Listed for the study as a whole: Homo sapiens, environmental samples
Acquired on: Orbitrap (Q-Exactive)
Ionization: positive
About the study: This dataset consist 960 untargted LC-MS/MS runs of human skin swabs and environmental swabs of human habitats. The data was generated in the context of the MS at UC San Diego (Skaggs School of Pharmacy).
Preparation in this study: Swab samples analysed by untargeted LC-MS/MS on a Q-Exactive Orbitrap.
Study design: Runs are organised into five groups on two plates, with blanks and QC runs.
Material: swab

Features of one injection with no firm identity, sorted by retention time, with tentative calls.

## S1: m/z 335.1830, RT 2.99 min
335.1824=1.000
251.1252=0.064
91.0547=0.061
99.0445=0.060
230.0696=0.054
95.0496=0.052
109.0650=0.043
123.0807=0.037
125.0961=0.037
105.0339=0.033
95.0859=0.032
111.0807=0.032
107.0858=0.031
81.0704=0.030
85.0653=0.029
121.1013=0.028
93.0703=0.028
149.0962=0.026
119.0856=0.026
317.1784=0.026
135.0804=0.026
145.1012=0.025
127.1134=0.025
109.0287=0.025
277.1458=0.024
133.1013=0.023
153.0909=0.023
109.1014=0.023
Tentative composition C17H28NaO5+. This scan alone may not settle the call. (p = 0.71).
Peaks: 81.0704 C6H9+; 85.0653 C5H9O+; 91.0547 C7H7+; 93.0703 C7H9+; 95.0496 C6H7O+; 95.0859 C7H11+; 99.0445 C5H7O2+; 105.0339 C7H5O+; 107.0858 C8H11+; 109.0287 C6H5O2+; 109.0650 C7H9O+; 109.1014 C8H13+; 111.0807 C7H11O+; 119.0856 C9H11+; 133.1013 C10H13+; 145.1012 C11H13+ loss of C6H15NaO5; 153.0909 C9H13O2+ loss of C8H15NaO3; 251.1252 C12H20NaO4+ loss of C5H8O; 335.1824 precursor

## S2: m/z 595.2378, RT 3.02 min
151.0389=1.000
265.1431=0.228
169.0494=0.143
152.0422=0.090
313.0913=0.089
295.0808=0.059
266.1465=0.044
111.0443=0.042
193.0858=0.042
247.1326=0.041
Tentative composition C29H39O13+. (p = 0.81).
Peaks: 111.0443 C6H7O2+; 151.0389 C8H7O3+; 169.0494 C8H9O4+; 193.0858 C11H13O3+; 247.1326 C15H19O3+; 265.1431 C15H21O4+; 295.0808 C14H15O7+; 313.0913 C14H17O8+

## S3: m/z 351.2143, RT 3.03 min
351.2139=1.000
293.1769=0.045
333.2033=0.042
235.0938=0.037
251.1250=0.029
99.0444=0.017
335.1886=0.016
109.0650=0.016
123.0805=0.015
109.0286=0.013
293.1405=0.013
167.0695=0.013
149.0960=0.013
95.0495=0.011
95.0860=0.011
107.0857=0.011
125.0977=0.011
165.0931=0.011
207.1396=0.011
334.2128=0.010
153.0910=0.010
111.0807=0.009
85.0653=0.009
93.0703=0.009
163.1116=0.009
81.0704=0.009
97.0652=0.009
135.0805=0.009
Ion C18H32NaO5+, likely [M+Na]+ of C18H32O5; structure open. This scan alone may not settle the call. (p = 0.92).
Peaks: 81.0704 C6H9+; 85.0653 C5H9O+; 93.0703 C7H9+; 95.0495 C6H7O+; 95.0860 C7H11+; 97.0652 C6H9O+; 99.0444 C5H7O2+; 107.0857 C8H11+; 109.0286 C6H5O2+; 109.0650 C7H9O+; 111.0807 C7H11O+; 153.0910 C9H13O2+ loss of C9H19NaO3; 163.1116 C11H15O+ loss of C7H17NaO4; 167.0695 C9H11O3+ loss of C9H21NaO2; 235.0938 C11H16NaO4+ loss of C7H16O; 251.1250 C12H20NaO4+ loss of C6H12O; 333.2033 C18H30NaO4+ loss of H2O; 351.2139 precursor

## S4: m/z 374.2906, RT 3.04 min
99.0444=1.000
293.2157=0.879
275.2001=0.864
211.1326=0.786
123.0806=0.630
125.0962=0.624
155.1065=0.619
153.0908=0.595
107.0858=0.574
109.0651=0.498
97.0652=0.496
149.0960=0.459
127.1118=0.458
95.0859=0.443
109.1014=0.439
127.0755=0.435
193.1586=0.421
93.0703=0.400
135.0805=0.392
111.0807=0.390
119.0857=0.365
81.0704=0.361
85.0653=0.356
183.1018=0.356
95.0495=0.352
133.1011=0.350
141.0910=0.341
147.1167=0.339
Tentative composition C20H40NO5+. The call may need more than this one scan. (p = 0.54).
Peaks: 81.0704 C6H9+; 85.0653 C5H9O+; 93.0703 C7H9+; 95.0495 C6H7O+; 95.0859 C7H11+; 97.0652 C6H9O+; 99.0444 C5H7O2+; 107.0858 C8H11+; 109.0651 C7H9O+; 109.1014 C8H13+; 111.0807 C7H11O+; 119.0857 C9H11+; 127.0755 C7H11O2+; 127.1118 C8H15O+; 133.1011 C10H13+; 141.0910 C8H13O2+; 147.1167 C11H15+; 153.0908 C9H13O2+; 155.1065 C9H15O2+; 183.1018 C10H15O3+ loss of C10H25NO2; 193.1586 C13H21O+ loss of C7H19NO4; 275.2001 C18H27O2+ loss of C2H13NO3

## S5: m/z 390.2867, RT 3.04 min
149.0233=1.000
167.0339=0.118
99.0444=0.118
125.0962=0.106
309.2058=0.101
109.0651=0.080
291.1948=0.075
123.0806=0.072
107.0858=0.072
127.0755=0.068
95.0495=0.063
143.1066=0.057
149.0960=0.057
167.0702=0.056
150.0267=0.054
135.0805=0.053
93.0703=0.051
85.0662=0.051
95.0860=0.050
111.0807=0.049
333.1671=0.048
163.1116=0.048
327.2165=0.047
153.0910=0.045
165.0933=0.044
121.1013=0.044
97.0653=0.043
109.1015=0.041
Fragments with one fitting formula: 143.1066 C8H15O2+, 127.0755 C7H11O2+, 109.0651 C7H9O+, 107.0858 C8H11+, 99.0444 C5H7O2+, 95.0860 C7H11+, 95.0495 C6H7O+, 93.0703 C7H9+. No confident formula. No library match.

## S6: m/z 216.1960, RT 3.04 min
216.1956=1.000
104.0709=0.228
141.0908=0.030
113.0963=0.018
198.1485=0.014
Tentative composition C12H26NO2+. This scan alone may not settle the call. (p = 0.59).
Peaks: 104.0709 C4H10NO2+ loss of C8H16; 113.0963 C7H13O+ loss of C5H13NO; 216.1956 precursor

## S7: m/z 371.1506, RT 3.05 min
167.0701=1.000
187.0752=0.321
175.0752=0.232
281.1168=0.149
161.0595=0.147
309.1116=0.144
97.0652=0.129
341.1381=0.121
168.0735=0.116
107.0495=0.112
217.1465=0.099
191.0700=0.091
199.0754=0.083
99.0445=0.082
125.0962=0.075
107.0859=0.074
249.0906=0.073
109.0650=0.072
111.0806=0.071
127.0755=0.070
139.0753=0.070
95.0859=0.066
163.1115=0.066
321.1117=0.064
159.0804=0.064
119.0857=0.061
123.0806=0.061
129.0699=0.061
Tentative composition C21H23O6+. (p = 0.88).
Peaks: 95.0859 C7H11+; 97.0652 C6H9O+; 99.0445 C5H7O2+; 107.0495 C7H7O+; 107.0859 C8H11+; 109.0650 C7H9O+; 111.0806 C7H11O+; 119.0857 C9H11+; 127.0755 C7H11O2+; 129.0699 C10H9+; 139.0753 C8H11O2+; 159.0804 C11H11O+; 161.0595 C10H9O2+; 163.1115 C11H15O+; 167.0701 C9H11O3+; 175.0752 C11H11O2+ loss of C10H12O4; 187.0752 C12H11O2+ loss of C9H12O4; 191.0700 C11H11O3+ loss of C10H12O3; 199.0754 C13H11O2+ loss of C8H12O4; 249.0906 C17H13O2+ loss of C4H10O4; 281.1168 C18H17O3+ loss of C3H6O3; 309.1116 C19H17O4+ loss of C2H6O2; 321.1117 C20H17O4+ loss of CH6O2; 341.1381 C20H21O5+ loss of CH2O
Ranked candidates for C21H24O7 [M+H-H2O]+: Simulanol, COc1cc(C2Oc3c(OC)cc(C=CCO)cc3C2CO)cc(OC)c1O (0.20); something else (0.80)

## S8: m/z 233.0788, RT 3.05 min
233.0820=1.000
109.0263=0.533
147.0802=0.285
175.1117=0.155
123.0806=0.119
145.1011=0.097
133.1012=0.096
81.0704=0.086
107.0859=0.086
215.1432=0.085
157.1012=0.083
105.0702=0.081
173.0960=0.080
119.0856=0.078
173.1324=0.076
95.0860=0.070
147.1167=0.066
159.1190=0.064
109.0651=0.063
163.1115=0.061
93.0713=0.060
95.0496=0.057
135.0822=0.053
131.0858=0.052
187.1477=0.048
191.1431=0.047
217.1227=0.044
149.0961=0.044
Fragments with one fitting formula: 133.1012 C10H13+, 131.0858 C10H11+, 119.0856 C9H11+, 109.0651 C7H9O+, 107.0859 C8H11+, 105.0702 C8H9+, 95.0860 C7H11+, 95.0496 C6H7O+, 81.0704 C6H9+. No confident formula. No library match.

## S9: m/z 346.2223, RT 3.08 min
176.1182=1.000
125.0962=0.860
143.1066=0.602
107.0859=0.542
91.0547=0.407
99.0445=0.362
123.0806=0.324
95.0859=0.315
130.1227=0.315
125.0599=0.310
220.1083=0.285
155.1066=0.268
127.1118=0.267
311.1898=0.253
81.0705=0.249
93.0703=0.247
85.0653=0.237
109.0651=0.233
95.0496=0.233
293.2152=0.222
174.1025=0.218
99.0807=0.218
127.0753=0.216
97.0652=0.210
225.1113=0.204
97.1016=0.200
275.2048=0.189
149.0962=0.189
Tentative composition C17H32NO6+. (p = 0.74).
Peaks: 81.0705 C6H9+; 85.0653 C5H9O+; 91.0547 C7H7+; 93.0703 C7H9+; 95.0496 C6H7O+; 95.0859 C7H11+; 97.0652 C6H9O+; 97.1016 C7H13+; 99.0445 C5H7O2+; 99.0807 C6H11O+; 107.0859 C8H11+; 109.0651 C7H9O+; 125.0599 C7H9O2+; 127.0753 C7H11O2+; 127.1118 C8H15O+; 143.1066 C8H15O2+; 155.1066 C9H15O2+ loss of C8H17NO4

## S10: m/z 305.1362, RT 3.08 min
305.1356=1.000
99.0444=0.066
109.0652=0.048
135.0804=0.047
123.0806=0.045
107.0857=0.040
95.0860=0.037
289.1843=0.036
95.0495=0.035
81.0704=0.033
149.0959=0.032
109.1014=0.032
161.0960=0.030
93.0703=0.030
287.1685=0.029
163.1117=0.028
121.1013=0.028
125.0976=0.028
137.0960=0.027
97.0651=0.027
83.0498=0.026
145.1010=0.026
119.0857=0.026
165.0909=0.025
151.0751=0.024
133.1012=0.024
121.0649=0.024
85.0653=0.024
Ion C15H22NaO5+, likely [M+Na]+ of C15H22O5; structure open. This scan alone may not settle the call. (p = 0.85).
Peaks: 81.0704 C6H9+; 83.0498 C5H7O+; 85.0653 C5H9O+; 93.0703 C7H9+; 95.0495 C6H7O+; 95.0860 C7H11+; 97.0651 C6H9O+; 99.0444 C5H7O2+; 107.0857 C8H11+ loss of C7H11NaO5; 109.0652 C7H9O+ loss of C8H13NaO4; 109.1014 C8H13+ loss of C7H9NaO5; 119.0857 C9H11+ loss of C6H11NaO5; 121.0649 C8H9O+ loss of C7H13NaO4; 133.1012 C10H13+ loss of C5H9NaO5; 137.0960 C9H13O+ loss of C6H9NaO4; 145.1010 C11H13+ loss of C4H9NaO5; 151.0751 C9H11O2+ loss of C6H11NaO3; 161.0960 C11H13O+ loss of C4H9NaO4; 163.1117 C11H15O+ loss of C4H7NaO4; 165.0909 C10H13O2+ loss of C5H9NaO3; 305.1356 precursor

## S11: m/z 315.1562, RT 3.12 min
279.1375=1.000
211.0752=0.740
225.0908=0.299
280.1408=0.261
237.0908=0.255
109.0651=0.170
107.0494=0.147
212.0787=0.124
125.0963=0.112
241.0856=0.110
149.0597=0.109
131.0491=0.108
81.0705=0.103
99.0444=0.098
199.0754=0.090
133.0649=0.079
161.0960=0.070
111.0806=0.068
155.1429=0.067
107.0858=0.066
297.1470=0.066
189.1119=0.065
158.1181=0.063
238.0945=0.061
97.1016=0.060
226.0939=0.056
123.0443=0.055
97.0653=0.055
Ion formula C17H24NaO4+; adduct and structure open. Another ion of the same compound would help confirm this.

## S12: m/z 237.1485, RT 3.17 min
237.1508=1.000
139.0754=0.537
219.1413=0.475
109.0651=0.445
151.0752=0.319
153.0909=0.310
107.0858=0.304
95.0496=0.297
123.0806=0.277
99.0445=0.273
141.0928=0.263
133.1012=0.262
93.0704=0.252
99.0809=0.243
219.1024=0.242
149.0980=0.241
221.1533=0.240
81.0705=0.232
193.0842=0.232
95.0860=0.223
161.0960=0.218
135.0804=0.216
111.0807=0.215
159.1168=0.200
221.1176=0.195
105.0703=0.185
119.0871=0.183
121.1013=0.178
Fragments with one fitting formula: 159.1168 C12H15+, 133.1012 C10H13+, 111.0807 C7H11O+, 109.0651 C7H9O+, 107.0858 C8H11+, 105.0703 C8H9+, 99.0809 C6H11O+, 99.0445 C5H7O2+, 95.0860 C7H11+, 95.0496 C6H7O+, 93.0704 C7H9+, 81.0705 C6H9+. No confident formula. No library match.

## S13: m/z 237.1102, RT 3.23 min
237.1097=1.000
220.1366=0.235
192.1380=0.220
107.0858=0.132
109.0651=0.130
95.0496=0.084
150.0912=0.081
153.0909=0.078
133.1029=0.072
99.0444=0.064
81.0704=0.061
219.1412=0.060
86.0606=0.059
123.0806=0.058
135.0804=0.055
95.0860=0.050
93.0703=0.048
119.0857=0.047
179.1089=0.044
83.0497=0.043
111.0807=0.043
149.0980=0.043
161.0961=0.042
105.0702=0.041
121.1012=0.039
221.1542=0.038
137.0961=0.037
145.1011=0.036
Ion C11H18NaO4+, likely [M+Na]+ of C11H18O4; structure open. Another ion of the same compound would help confirm this. (p = 0.88).
Peaks: 81.0704 C6H9+ loss of C5H9NaO4; 83.0497 C5H7O+ loss of C6H11NaO3; 93.0703 C7H9+ loss of C4H9NaO4; 95.0496 C6H7O+ loss of C5H11NaO3; 95.0860 C7H11+ loss of C4H7NaO4; 99.0444 C5H7O2+ loss of C6H11NaO2; 105.0702 C8H9+ loss of C3H9NaO4; 107.0858 C8H11+ loss of C3H7NaO4; 109.0651 C7H9O+ loss of C4H9NaO3; 111.0807 C7H11O+ loss of C4H7NaO3; 119.0857 C9H11+ loss of C2H7NaO4; 137.0961 C9H13O+ loss of C2H5NaO3; 145.1011 C11H13+ loss of H5NaO4; 153.0909 C9H13O2+ loss of C2H5NaO2; 161.0961 C11H13O+ loss of H5NaO3; 237.1097 precursor

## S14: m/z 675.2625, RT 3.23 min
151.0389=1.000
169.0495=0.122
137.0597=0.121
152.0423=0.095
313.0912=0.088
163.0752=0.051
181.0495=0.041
Tentatively COc1cc(CC(CO)C(CO)Cc2ccc(OC3OC(COC(=O)c4ccc(O)c(OC)c4)C(O)C(O)C3O)c(OC)c2)ccc1O or a related isomer (C34H42O14, [M+H]+). Likely class: Lignan glycosides. (p = 0.52).
Peaks: 137.0597 C8H9O2+; 151.0389 C8H7O3+; 163.0752 C10H11O2+; 169.0495 C8H9O4+; 181.0495 C9H9O4+; 313.0912 C14H17O8+
Ranked candidates for C34H42O14 [M+H]+: COc1cc(CC(CO)C(CO)Cc2ccc(OC3OC(COC(=O)c4ccc(O)c(OC)c4)C(O)C(O)C3O)c(OC)c2)ccc1O (0.41); something else (0.59)

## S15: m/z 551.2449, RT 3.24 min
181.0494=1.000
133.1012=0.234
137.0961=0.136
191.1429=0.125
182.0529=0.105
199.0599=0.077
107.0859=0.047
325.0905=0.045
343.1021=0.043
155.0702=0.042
Fragments with one fitting formula: 137.0961 C9H13O+, 133.1012 C10H13+. Formula candidates: C23H39N2O13+ (93% of fragment height). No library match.

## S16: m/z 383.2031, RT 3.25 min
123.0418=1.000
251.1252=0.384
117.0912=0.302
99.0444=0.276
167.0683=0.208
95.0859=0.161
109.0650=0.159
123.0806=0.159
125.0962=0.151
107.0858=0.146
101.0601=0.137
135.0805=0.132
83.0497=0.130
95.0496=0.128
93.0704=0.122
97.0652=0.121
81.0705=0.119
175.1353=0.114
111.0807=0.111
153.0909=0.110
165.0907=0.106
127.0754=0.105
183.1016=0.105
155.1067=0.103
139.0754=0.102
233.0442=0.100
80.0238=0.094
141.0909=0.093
Fragments with one fitting formula: 155.1067 C9H15O2+, 141.0909 C8H13O2+, 127.0754 C7H11O2+, 117.0912 C6H13O2+, 111.0807 C7H11O+, 109.0650 C7H9O+, 107.0858 C8H11+, 101.0601 C5H9O2+, 99.0444 C5H7O2+, 97.0652 C6H9O+, 95.0859 C7H11+, 95.0496 C6H7O+, 93.0704 C7H9+, 83.0497 C5H7O+, 81.0705 C6H9+, 80.0238 C3H2N3+. Formula candidates: C16H27N6O5+ (95% of fragment height); C18H32NaO7+ (96% of fragment height). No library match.

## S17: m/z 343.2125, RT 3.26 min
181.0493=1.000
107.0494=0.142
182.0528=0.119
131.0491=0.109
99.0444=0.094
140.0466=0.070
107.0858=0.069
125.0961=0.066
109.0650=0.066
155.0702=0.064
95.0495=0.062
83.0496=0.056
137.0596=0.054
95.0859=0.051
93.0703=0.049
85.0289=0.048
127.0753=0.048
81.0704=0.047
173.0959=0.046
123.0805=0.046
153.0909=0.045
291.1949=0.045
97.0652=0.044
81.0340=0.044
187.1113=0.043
Tentative composition C18H31O6+. This scan alone may not settle the call. (p = 0.56).
Peaks: 81.0340 C5H5O+; 81.0704 C6H9+; 83.0496 C5H7O+; 85.0289 C4H5O2+; 93.0703 C7H9+; 95.0495 C6H7O+; 95.0859 C7H11+; 97.0652 C6H9O+; 99.0444 C5H7O2+; 107.0494 C7H7O+; 107.0858 C8H11+; 109.0650 C7H9O+; 127.0753 C7H11O2+; 131.0491 C9H7O+; 137.0596 C8H9O2+; 153.0909 C9H13O2+ loss of C9H18O4; 155.0702 C8H11O3+ loss of C10H20O3; 173.0959 C12H13O+ loss of C6H18O5; 181.0493 C9H9O4+ loss of C9H22O2; 187.1113 C13H15O+ loss of C5H16O5

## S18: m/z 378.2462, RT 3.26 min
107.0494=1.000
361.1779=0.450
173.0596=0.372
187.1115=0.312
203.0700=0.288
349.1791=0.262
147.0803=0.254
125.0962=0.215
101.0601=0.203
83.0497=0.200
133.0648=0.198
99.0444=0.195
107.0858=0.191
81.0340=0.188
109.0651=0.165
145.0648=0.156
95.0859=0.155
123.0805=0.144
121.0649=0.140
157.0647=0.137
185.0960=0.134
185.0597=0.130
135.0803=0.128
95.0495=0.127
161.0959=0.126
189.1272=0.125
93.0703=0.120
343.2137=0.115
Fragments with one fitting formula: 121.0649 C8H9O+, 109.0651 C7H9O+, 107.0858 C8H11+, 107.0494 C7H7O+, 101.0601 C5H9O2+, 99.0444 C5H7O2+, 95.0859 C7H11+, 95.0495 C6H7O+, 93.0703 C7H9+, 83.0497 C5H7O+, 81.0340 C5H5O+. No confident formula. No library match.

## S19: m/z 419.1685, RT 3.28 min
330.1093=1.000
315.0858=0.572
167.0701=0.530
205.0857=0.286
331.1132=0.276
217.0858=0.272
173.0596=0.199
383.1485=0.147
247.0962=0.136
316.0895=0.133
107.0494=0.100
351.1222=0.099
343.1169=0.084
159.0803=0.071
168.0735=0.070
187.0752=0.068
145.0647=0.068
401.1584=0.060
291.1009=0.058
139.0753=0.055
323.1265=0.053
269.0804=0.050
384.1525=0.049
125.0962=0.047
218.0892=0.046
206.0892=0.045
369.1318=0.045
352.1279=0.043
[M+H]+ of C22H26O8; probably syringaresinol, COc1cc(C2OCC3C(c4cc(OC)c(O)c(OC)c4)OCC23)cc(OC)c1O or a near isomer. (p = 0.79).
Peaks: 107.0494 C7H7O+; 139.0753 C8H11O2+; 145.0647 C10H9O+; 159.0803 C11H11O+; 167.0701 C9H11O3+; 173.0596 C11H9O2+; 187.0752 C12H11O2+; 205.0857 C12H13O3+; 217.0858 C13H13O3+; 247.0962 C14H15O4+ loss of C8H12O4; 269.0804 C16H13O4+ loss of C6H14O4; 291.1009 C19H15O3+ loss of C3H12O5; 315.0858 C17H15O6+ loss of C5H12O2; 330.1093 C18H18O6+•; 343.1169 C19H19O6+ loss of C3H8O2; 351.1222 C21H19O5+ loss of CH8O3; 383.1485 C22H23O6+ loss of 2 H2O; 401.1584 C22H25O7+ loss of H2O
Ranked candidates for C22H26O8 [M+H]+: syringaresinol, COc1cc(C2OCC3C(c4cc(OC)c(O)c(OC)c4)OCC23)cc(OC)c1O (0.33); something else (0.67)
